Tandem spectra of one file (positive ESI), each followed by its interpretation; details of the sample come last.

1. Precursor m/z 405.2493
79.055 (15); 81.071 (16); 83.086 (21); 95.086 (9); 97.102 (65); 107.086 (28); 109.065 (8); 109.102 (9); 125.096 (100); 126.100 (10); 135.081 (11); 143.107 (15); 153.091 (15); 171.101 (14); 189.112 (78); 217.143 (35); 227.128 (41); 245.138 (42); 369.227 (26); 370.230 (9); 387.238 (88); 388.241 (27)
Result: Ion formula probably C20H37O8+. tR 234 s.
Fragment ions: 79.055 C6H7+; 81.071 C6H9+; 83.086 C6H11+; 95.086 C7H11+; 97.102 C7H13+; 107.086 C8H11+; 109.065 C7H9O+; 109.102 C8H13+; 143.107 C8H15O2+; 153.091 C9H13O2+; 171.101 C9H15O3+; 189.112 C9H17O4+; 217.143 C11H21O4+; 227.128 C12H19O4+; 245.138 C12H21O5+; 369.227 C20H33O6+; 387.238 C20H35O7+

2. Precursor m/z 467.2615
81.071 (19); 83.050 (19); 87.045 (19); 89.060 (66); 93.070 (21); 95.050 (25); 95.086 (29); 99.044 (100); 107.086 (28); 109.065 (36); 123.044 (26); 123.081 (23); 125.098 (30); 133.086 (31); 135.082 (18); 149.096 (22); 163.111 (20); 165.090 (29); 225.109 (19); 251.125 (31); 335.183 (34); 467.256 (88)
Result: Small ions: 149.096 C10H13O+, 133.086 C6H13O3+, 109.065 C7H9O+, 107.086 C8H11+, 99.044 C5H7O2+, 95.086 C7H11+, 95.050 C6H7O+, 93.070 C7H9+, 89.060 C4H9O2+, 87.045 C4H7O2+, 83.050 C5H7O+, 81.071 C6H9+. Often a marker: 133.086 (polyethylene glycol unit), 89.060 (polyethylene glycol unit); isomers are possible. Tentative formulas, best first: C23H40NaO8+ 0.09. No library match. tR 235 s.

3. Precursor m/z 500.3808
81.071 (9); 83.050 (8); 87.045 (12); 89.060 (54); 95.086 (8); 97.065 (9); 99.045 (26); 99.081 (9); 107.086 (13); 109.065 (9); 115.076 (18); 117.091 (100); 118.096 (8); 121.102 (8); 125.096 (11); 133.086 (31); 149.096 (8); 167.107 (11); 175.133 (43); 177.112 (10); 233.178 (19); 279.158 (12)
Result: Likely formula C24H50O9 ([M+NH4]+, ion C24H54NO9+). tR 239 s.
Ranked candidates for C24H50O9 [M+NH4]+: PPG (8), CC(O)COC(C)COC(C)COC(C)COC(C)COC(C)COC(C)COC(C)CO: 0.10; other: 0.90
Fragment ions: 81.071 C6H9+; 83.050 C5H7O+; 87.045 C4H7O2+; 89.060 C4H9O2+; 95.086 C7H11+; 97.065 C6H9O+; 99.045 C5H7O2+; 99.081 C6H11O+; 107.086 C8H11+; 109.065 C7H9O+; 115.076 C6H11O2+; 117.091 C6H13O2+; 121.102 C9H13+; 133.086 C6H13O3+; 149.096 C10H13O+; 167.107 C10H15O2+; 175.133 C9H19O3+; 177.112 C8H17O4+; 233.178 C15H23NO+•

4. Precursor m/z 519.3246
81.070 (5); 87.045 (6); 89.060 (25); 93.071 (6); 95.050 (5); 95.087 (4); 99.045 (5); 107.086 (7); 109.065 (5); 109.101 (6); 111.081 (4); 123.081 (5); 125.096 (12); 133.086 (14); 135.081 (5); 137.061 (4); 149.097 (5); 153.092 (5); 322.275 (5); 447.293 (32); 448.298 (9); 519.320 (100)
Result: Small ions: 153.092 C9H13O2+, 149.097 C10H13O+, 133.086 C6H13O3+, 109.101 C8H13+, 109.065 C7H9O+, 107.086 C8H11+, 99.045 C5H7O2+, 93.071 C7H9+, 89.060 C4H9O2+, 87.045 C4H7O2+, 81.070 C6H9+. Often a marker: 133.086 (polyethylene glycol unit), 89.060 (polyethylene glycol unit); isomers are possible. Formula: undetermined. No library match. tR 240 s.

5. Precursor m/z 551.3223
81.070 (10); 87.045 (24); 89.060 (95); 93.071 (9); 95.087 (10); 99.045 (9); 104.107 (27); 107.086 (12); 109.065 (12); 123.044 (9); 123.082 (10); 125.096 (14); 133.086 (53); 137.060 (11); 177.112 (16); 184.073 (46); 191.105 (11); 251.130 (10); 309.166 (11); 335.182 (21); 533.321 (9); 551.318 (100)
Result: Small ions: 133.086 C6H13O3+, 109.065 C7H9O+, 107.086 C8H11+, 104.107 C5H14NO+, 89.060 C4H9O2+, 87.045 C4H7O2+, 81.070 C6H9+. Often a marker: 133.086 (polyethylene glycol unit), 104.107 (choline), 89.060 (polyethylene glycol unit); isomers are possible. Formula: undetermined. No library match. tR 241 s.

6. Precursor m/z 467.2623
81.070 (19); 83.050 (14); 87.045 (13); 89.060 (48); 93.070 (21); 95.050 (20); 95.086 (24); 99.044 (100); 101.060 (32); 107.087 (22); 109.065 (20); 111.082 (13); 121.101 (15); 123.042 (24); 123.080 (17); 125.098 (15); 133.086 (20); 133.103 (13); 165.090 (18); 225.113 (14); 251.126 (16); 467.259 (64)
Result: Small ions: 133.086 C6H13O3+, 121.101 C9H13+, 109.065 C7H9O+, 101.060 C5H9O2+, 99.044 C5H7O2+, 95.086 C7H11+, 95.050 C6H7O+, 93.070 C7H9+, 89.060 C4H9O2+, 83.050 C5H7O+, 81.070 C6H9+. Often a marker: 133.086 (polyethylene glycol unit), 89.060 (polyethylene glycol unit); isomers are possible. Formula: undetermined. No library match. tR 242 s.

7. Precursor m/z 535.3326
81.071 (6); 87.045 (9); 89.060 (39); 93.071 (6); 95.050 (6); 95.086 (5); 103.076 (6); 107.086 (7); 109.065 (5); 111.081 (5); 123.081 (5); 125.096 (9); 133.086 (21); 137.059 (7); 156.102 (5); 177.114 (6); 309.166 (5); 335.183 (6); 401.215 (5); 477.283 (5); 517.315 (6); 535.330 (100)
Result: Small ions: 156.102 C8H14NO2+, 133.086 C6H13O3+, 111.081 C7H11O+, 109.065 C7H9O+, 107.086 C8H11+, 103.076 C5H11O2+, 95.086 C7H11+, 95.050 C6H7O+, 93.071 C7H9+, 89.060 C4H9O2+, 87.045 C4H7O2+, 81.071 C6H9+. Often a marker: 133.086 (polyethylene glycol unit), 89.060 (polyethylene glycol unit); isomers are possible. Formula: undetermined. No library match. tR 242 s.

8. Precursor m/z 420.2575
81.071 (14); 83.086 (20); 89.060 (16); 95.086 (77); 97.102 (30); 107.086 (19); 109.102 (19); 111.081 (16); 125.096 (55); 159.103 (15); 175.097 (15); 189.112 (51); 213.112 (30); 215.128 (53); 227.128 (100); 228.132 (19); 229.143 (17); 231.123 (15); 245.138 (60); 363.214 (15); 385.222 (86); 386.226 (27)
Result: Ion formula probably C20H38NO8+. tR 243 s.
Fragment ions: 81.071 C6H9+; 83.086 C6H11+; 89.060 C4H9O2+; 95.086 C7H11+; 97.102 C7H13+; 107.086 C8H11+; 109.102 C8H13+; 111.081 C7H11O+; 175.097 C8H15O4+; 189.112 C9H17O4+; 213.112 C11H17O4+; 215.128 C11H19O4+; 227.128 C12H19O4+; 229.143 C12H21O4+; 231.123 C11H19O5+; 245.138 C12H21O5+; 385.222 C20H33O7+

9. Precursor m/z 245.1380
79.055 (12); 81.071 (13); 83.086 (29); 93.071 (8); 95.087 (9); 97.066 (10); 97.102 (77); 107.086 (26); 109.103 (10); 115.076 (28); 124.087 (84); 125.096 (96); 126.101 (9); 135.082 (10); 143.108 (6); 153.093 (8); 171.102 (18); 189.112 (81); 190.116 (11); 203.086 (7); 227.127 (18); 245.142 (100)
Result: Mass differences fit H2O to 227.127, C6H10O5 to 83.086. Small ions: 171.102 C9H15O3+, 124.087 C6H10N3+, 115.076 C6H11O2+, 107.086 C8H11+, 97.102 C7H13+, 83.086 C6H11+, 81.071 C6H9+, 79.055 C6H7+. Formula: undetermined. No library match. tR 244 s.

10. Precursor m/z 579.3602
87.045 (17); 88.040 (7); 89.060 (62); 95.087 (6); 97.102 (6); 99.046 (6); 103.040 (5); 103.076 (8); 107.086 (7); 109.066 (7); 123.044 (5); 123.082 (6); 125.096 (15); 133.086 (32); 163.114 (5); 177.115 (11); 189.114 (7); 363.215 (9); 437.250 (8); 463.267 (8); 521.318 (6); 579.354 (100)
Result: Small ions: 133.086 C6H13O3+, 107.086 C8H11+, 103.076 C5H11O2+, 89.060 C4H9O2+, 88.040 C3H6NO2+, 87.045 C4H7O2+. Often a marker: 133.086 (polyethylene glycol unit), 89.060 (polyethylene glycol unit); isomers are possible. Formula: undetermined. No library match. tR 245 s.

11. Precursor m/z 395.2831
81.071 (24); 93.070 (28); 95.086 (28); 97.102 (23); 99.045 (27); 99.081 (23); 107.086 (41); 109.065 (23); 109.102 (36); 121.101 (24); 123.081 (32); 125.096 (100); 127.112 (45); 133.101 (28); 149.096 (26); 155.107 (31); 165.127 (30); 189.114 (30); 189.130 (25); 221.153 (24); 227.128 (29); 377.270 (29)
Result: Small ions: 133.101 C10H13+, 127.112 C8H15O+, 121.101 C9H13+, 109.102 C8H13+, 109.065 C7H9O+, 107.086 C8H11+, 99.081 C6H11O+, 99.045 C5H7O2+, 97.102 C7H13+, 95.086 C7H11+, 93.070 C7H9+, 81.071 C6H9+. Formula: undetermined. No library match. tR 246 s.

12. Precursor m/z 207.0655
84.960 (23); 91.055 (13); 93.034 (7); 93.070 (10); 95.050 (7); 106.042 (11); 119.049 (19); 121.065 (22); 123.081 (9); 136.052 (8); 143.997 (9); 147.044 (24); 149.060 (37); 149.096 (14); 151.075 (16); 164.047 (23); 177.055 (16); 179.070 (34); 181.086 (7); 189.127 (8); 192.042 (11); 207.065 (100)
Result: Ion formula probably C11H11O4+. tR 246 s.
Fragment ions: 91.055 C7H7+; 93.034 C6H5O+; 93.070 C7H9+; 95.050 C6H7O+; 106.042 C7H6O+•; 119.049 C8H7O+; 121.065 C8H9O+; 136.052 C8H8O2+•; 147.044 C9H7O2+; 149.060 C9H9O2+; 151.075 C9H11O2+; 164.047 C9H8O3+•; 177.055 C10H9O3+; 179.070 C10H11O3+; 192.042 C10H8O4+•; 207.065 C11H11O4+ (precursor)

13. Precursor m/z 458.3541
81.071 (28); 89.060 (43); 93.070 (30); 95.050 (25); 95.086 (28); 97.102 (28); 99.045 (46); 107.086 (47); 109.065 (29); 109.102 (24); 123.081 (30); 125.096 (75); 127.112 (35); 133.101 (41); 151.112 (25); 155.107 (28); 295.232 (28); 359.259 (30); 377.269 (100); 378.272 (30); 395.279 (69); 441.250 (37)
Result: Small ions: 155.107 C9H15O2+, 151.112 C10H15O+, 133.101 C10H13+, 127.112 C8H15O+, 109.102 C8H13+, 109.065 C7H9O+, 107.086 C8H11+, 99.045 C5H7O2+, 97.102 C7H13+, 95.086 C7H11+, 95.050 C6H7O+, 93.070 C7H9+, 89.060 C4H9O2+, 81.071 C6H9+. Often a marker: 89.060 (polyethylene glycol unit); isomers are possible. Formula: undetermined. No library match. tR 247 s.

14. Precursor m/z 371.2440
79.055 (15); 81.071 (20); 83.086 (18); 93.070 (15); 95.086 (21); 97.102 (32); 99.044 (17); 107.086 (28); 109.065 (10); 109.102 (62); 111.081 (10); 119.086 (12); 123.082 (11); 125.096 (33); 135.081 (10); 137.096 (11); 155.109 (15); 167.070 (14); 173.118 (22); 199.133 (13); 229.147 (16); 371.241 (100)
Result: Small ions: 173.118 C9H17O3+, 119.086 C9H11+, 111.081 C7H11O+, 109.102 C8H13+, 109.065 C7H9O+, 107.086 C8H11+, 99.044 C5H7O2+, 97.102 C7H13+, 95.086 C7H11+, 93.070 C7H9+, 83.086 C6H11+, 81.071 C6H9+, 79.055 C6H7+. Tentative formulas, best first: C20H35O6+ 0.16. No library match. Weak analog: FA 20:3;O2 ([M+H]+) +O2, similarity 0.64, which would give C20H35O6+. tR 247 s.

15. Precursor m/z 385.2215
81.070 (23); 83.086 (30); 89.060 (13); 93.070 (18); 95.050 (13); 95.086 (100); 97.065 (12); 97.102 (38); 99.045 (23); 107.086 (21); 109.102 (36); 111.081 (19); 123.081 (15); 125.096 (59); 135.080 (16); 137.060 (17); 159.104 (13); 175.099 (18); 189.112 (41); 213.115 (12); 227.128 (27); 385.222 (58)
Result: Ion formula probably C20H33O7+. This ion alone may not settle the call. tR 247 s.
Fragment ions: 81.070 C6H9+; 83.086 C6H11+; 89.060 C4H9O2+; 93.070 C7H9+; 95.050 C6H7O+; 95.086 C7H11+; 97.065 C6H9O+; 97.102 C7H13+; 99.045 C5H7O2+; 107.086 C8H11+; 109.102 C8H13+; 111.081 C7H11O+; 137.060 C8H9O2+; 189.112 C9H17O4+; 227.128 C12H19O4+; 385.222 C20H33O7+ (precursor)

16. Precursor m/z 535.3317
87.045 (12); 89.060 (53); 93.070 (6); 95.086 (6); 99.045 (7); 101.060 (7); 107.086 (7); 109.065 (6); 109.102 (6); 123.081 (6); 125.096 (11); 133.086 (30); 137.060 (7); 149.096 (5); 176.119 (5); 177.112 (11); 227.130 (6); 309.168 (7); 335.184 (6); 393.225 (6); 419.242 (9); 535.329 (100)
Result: Small ions: 149.096 C10H13O+, 133.086 C6H13O3+, 109.102 C8H13+, 109.065 C7H9O+, 107.086 C8H11+, 101.060 C5H9O2+, 99.045 C5H7O2+, 95.086 C7H11+, 93.070 C7H9+, 89.060 C4H9O2+, 87.045 C4H7O2+. Often a marker: 133.086 (polyethylene glycol unit), 89.060 (polyethylene glycol unit); isomers are possible. Formula: undetermined. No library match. tR 248 s.

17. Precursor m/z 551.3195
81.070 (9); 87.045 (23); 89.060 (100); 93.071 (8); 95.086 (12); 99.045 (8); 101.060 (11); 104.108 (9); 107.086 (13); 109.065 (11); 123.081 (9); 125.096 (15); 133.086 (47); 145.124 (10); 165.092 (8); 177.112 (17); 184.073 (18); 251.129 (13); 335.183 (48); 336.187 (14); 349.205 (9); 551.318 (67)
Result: Ion formula probably C25H52KO10+. This ion alone may not settle the call. tR 251 s.
Fragment ions: 81.070 C6H9+; 87.045 C4H7O2+; 89.060 C4H9O2+; 95.086 C7H11+; 101.060 C5H9O2+; 107.086 C8H11+; 109.065 C7H9O+; 133.086 C6H13O3+; 165.092 C10H13O2+; 177.112 C8H17O4+; 184.073 C9H12O4+•; 251.129 C14H19O4+; 551.318 C25H52KO10+ (precursor)

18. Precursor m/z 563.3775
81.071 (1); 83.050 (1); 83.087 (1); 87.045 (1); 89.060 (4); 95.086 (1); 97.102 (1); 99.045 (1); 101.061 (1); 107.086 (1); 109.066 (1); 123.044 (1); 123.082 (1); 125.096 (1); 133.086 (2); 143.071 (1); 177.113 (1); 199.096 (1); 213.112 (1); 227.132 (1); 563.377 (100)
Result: [M+Na]+ of C27H56O10; best candidate, uncertain: PPG (9), CC(O)COC(C)COC(C)COC(C)COC(C)COC(C)COC(C)COC(C)COC(C)CO. This ion alone may not settle the call. tR 253 s.
Fragment ions: 83.050 C5H7O+; 87.045 C4H7O2+; 89.060 C4H9O2+; 95.086 C7H11+; 97.102 C7H13+; 99.045 C5H7O2+; 107.086 C8H11+; 123.044 C7H7O2+; 133.086 C6H13O3+; 143.071 C7H11O3+; 177.113 C8H17O4+; 199.096 C10H15O4+; 213.112 C11H17O4+; 563.377 C27H56NaO10+ (precursor)

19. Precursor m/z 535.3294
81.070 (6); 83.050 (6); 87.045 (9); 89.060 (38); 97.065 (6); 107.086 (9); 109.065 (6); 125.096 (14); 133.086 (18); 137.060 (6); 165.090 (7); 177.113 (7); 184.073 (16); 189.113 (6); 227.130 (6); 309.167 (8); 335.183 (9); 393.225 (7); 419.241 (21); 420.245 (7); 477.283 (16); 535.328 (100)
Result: Small ions: 133.086 C6H13O3+, 109.065 C7H9O+, 107.086 C8H11+, 97.065 C6H9O+, 89.060 C4H9O2+, 87.045 C4H7O2+, 83.050 C5H7O+, 81.070 C6H9+. Often a marker: 133.086 (polyethylene glycol unit), 89.060 (polyethylene glycol unit); isomers are possible. Formula: undetermined. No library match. tR 254 s.

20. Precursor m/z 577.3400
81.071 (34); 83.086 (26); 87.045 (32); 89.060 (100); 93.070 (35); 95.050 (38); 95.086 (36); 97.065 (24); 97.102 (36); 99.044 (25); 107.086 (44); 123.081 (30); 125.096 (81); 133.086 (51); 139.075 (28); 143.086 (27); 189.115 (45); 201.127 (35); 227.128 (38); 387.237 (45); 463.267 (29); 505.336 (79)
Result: Small ions: 143.086 C11H11+, 133.086 C6H13O3+, 107.086 C8H11+, 99.044 C5H7O2+, 97.102 C7H13+, 97.065 C6H9O+, 95.086 C7H11+, 95.050 C6H7O+, 93.070 C7H9+, 89.060 C4H9O2+, 87.045 C4H7O2+, 83.086 C6H11+, 81.071 C6H9+. Often a marker: 133.086 (polyethylene glycol unit), 89.060 (polyethylene glycol unit); isomers are possible. Formula: undetermined. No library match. tR 255 s.

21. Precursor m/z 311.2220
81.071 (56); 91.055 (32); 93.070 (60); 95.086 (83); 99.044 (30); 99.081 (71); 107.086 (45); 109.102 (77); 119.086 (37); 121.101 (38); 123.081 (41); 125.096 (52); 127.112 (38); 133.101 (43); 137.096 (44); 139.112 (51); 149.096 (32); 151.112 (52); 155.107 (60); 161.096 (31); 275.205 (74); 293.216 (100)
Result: Ion formula probably C18H31O4+. tR 256 s.
Fragment ions: 81.071 C6H9+; 91.055 C7H7+; 93.070 C7H9+; 95.086 C7H11+; 99.044 C5H7O2+; 99.081 C6H11O+; 107.086 C8H11+; 109.102 C8H13+; 119.086 C9H11+; 121.101 C9H13+; 127.112 C8H15O+; 133.101 C10H13+; 137.096 C9H13O+; 139.112 C9H15O+; 149.096 C10H13O+; 151.112 C10H15O+; 155.107 C9H15O2+; 161.096 C11H13O+

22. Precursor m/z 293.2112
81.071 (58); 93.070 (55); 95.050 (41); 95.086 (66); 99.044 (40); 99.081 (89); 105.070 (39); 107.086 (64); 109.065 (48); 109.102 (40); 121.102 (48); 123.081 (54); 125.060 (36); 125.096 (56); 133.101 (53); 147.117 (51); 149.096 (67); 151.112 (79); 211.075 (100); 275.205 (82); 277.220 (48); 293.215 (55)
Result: Small ions: 151.112 C10H15O+, 147.117 C11H15+, 133.101 C10H13+, 125.060 C7H9O2+, 121.102 C9H13+, 109.102 C8H13+, 109.065 C7H9O+, 107.086 C8H11+, 105.070 C8H9+, 99.081 C6H11O+, 99.044 C5H7O2+, 95.086 C7H11+, 95.050 C6H7O+, 93.070 C7H9+, 81.071 C6H9+. Formula: undetermined. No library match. tR 256 s.

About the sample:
Source given for the study: environmental samples
Instrument: Q Exactive
Preparation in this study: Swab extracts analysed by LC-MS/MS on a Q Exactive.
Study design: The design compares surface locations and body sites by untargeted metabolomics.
Material: car surface swab
Data set: MS Human habitat Group 3
Keywords: Human Habitats, Environmental Chemistry, GNPS, MS 2016
